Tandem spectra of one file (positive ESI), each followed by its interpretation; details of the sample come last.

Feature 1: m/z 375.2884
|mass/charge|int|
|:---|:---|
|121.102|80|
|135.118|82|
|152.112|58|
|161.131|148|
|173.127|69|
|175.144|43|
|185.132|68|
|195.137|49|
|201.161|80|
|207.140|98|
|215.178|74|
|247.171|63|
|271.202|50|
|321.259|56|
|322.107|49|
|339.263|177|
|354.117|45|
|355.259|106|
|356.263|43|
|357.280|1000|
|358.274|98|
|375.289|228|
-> Composition C24H39O3+; not identified further. RT = 5.5 min

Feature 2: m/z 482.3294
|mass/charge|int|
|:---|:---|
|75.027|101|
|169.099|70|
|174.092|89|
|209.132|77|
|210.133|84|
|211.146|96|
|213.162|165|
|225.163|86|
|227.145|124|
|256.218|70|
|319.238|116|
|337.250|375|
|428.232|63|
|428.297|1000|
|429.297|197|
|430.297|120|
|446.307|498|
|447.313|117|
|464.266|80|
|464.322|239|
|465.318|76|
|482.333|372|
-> [M+H]+ of C27H47NO4S; a weak lead is CSCCNC(=O)CCC(C)C1CCC2C3C(O)CC4CC(O)CCC4(C)C3CC(O)C12C or something close to it. RT = 5.6 min.
Annotated peaks: 446.307 C27H44NO2S+ loss of 2 H2O; 430.297 C23H44NO4S+ loss of C4H4; 428.297 C27H42NOS+ loss of 3 H2O; 337.250 C24H33O+ loss of C3H15NO3S; 227.145 C13H23OS+; 225.163 C17H21+; 211.146 C16H19+; 209.132 C16H17+; 75.027 C3H7S+
Ranked candidates for C27H47NO4S [M+H]+: CSCCNC(=O)CCC(C)C1CCC2C3C(O)CC4CC(O)CCC4(C)C3CC(O)C12C: 0.41; CSCCNC(=O)CCC(C)C1CCC2C3C(O)C(O)C4CC(O)CCC4(C)C3CCC12C: 0.12; not listed: 0.47

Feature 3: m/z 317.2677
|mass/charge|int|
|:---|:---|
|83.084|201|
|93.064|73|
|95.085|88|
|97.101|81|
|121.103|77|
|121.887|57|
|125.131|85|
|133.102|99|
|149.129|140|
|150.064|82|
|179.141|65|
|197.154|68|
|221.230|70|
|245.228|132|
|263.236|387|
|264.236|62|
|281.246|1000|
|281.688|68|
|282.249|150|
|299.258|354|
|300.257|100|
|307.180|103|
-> Ion C18H37O4+, likely [M+H]+ of C18H36O4; structure open. RT = 5.6 min.
Annotated peaks: 299.258 C18H35O3+ loss of H2O; 281.246 C18H33O2+ loss of 2 H2O; 263.236 C18H31O+ loss of 3 H2O; 125.131 C9H17+ loss of C9H20O4; 97.101 C7H13+; 95.085 C7H11+
Ranked candidates for C18H36O4 [M+H]+: 9,10-Dihydroxystearic acid, CCCCCCCCC(O)C(O)CCCCCCCC(=O)O: 0.26; 10,18-dihydroxyoctadecanoic acid, O=C(O)CCCCCCCCC(O)CCCCCCCCO: 0.08; 12,18-dihydroxyoctadecanoate, O=C(O)CCCCCCCCCCC(O)CCCCCCO: 0.06; 4,14-dihydroxy-octadecanoic acid, CCCCC(O)CCCCCCCCCC(O)CCC(=O)O: 0.04; 15,16-Dihydroxyoctadecanoic acid, CCC(O)C(O)CCCCCCCCCCCCCC(=O)O: 0.04; not listed: 0.52

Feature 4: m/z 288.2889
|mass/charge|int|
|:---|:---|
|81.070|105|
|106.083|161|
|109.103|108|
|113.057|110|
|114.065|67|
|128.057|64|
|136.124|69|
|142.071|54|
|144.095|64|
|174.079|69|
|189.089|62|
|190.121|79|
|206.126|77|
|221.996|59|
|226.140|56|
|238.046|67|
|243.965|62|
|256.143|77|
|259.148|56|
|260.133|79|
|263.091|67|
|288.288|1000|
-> Tentative composition C17H38NO2+. RT = 5.6 min

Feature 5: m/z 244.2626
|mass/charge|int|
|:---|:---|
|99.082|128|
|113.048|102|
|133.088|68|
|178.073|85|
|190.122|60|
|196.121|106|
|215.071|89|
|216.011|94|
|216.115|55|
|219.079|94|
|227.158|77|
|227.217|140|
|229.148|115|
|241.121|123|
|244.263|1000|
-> Tentative composition C15H34NO+. A better scan would help confirm this. RT = 5.6 min

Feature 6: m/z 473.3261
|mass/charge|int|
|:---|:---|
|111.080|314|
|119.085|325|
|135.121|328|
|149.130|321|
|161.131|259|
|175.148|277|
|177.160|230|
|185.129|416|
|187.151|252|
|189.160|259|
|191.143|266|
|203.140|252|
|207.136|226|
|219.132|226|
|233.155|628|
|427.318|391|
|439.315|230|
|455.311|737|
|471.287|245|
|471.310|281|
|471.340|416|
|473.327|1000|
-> Fragments with one fitting formula: 161.131 C12H17+, 119.085 C9H11+, 111.080 C7H11O+. No confident formula. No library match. RT = 5.6 min

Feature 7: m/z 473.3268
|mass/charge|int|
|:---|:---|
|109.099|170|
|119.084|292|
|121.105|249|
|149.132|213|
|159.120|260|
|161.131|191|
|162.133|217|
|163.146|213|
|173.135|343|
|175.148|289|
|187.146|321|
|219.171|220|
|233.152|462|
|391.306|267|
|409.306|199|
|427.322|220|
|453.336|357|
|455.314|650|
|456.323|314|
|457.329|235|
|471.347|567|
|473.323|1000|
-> Tentative composition C29H45O5+. A better scan would help confirm this. RT = 5.7 min

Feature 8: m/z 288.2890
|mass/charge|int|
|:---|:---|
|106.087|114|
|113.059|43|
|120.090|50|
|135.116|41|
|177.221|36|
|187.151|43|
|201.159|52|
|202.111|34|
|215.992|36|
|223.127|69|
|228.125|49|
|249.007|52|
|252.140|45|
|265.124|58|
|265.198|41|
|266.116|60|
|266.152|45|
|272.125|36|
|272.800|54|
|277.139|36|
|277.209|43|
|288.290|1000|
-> Tentative composition C17H38NO2+. RT = 5.7 min

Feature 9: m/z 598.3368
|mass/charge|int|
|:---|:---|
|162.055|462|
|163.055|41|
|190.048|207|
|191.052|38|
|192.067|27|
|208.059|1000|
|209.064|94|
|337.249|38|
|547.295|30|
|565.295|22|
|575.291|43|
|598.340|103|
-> No confident formula. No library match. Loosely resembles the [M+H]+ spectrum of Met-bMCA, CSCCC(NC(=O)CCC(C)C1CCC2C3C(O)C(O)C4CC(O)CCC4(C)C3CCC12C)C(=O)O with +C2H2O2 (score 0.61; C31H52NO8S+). RT = 5.7 min

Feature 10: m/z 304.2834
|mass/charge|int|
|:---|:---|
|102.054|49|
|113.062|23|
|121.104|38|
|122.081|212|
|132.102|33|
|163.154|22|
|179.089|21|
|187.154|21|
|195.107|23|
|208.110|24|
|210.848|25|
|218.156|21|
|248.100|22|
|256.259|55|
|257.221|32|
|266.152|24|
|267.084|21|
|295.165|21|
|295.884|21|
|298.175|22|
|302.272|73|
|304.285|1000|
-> Tentative composition C17H38NO3+. RT = 5.7 min

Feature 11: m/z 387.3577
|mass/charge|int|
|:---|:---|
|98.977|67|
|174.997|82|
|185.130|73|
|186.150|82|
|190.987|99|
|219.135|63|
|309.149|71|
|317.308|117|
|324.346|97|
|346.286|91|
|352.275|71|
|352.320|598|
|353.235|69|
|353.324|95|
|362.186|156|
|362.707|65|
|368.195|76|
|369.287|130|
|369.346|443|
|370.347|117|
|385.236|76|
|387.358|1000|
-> Precursor loses H2O to 369.346, H2O + NH3 to 352.320. Tentative formulas, best first: C22H47N2O3+, score 0.17. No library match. RT = 5.8 min

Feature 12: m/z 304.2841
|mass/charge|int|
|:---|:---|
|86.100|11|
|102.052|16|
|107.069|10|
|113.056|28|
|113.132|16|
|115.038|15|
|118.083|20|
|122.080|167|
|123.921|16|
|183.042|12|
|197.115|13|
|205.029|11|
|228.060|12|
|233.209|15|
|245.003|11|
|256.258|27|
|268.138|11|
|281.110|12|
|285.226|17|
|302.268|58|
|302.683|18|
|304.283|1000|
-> Tentative composition C17H38NO3+. A better scan would help confirm this. RT = 5.8 min

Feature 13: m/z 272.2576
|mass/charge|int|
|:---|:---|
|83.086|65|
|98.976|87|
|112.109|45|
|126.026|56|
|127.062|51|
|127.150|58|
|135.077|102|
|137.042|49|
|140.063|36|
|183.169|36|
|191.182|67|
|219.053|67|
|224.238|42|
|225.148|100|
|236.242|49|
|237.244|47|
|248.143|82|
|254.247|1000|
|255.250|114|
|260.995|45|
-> Ion C16H34NO2+, likely [M+H]+ of C16H33NO2; structure open. A better scan would help confirm this. RT = 5.8 min.
Annotated peaks: 254.247 C16H32NO+ loss of H2O

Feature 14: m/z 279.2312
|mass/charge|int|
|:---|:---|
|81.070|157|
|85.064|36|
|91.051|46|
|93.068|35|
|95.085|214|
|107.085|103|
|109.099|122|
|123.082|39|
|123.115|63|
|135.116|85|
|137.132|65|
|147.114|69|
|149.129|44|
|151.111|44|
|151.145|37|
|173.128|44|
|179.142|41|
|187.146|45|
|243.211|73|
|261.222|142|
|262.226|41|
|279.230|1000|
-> Composition C18H31O2+; not identified further. A better scan would help confirm this. RT = 5.8 min

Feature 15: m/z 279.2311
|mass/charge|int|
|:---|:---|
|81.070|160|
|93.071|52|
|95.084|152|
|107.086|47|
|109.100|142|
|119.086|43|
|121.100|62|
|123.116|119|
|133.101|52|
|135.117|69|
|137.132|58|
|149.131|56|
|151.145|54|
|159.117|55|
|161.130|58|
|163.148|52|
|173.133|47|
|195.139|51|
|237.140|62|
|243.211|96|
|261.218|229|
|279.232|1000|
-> Composition C18H31O2+; not identified further. A better scan would help confirm this. RT = 5.8 min.
Annotated peaks: 279.232 precursor; 163.148 C12H19+ loss of C6H12O2; 149.131 C11H17+ loss of C7H14O2; 137.132 C10H17+ loss of C8H14O2; 135.117 C10H15+ loss of C8H16O2; 133.101 C10H13+ loss of C8H18O2; 123.116 C9H15+ loss of C9H16O2; 121.100 C9H13+ loss of C9H18O2; 119.086 C9H11+ loss of C9H20O2; 109.100 C8H13+ loss of C10H18O2; 107.086 C8H11+ loss of C10H20O2; 95.084 C7H11+ loss of C11H20O2; 81.070 C6H9+ loss of C12H22O2

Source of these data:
Organism: Mus musculus
MS platform: maXis
Treatment: control with PIC
Material: feces
Project: CalTech murine model autism study
Accession: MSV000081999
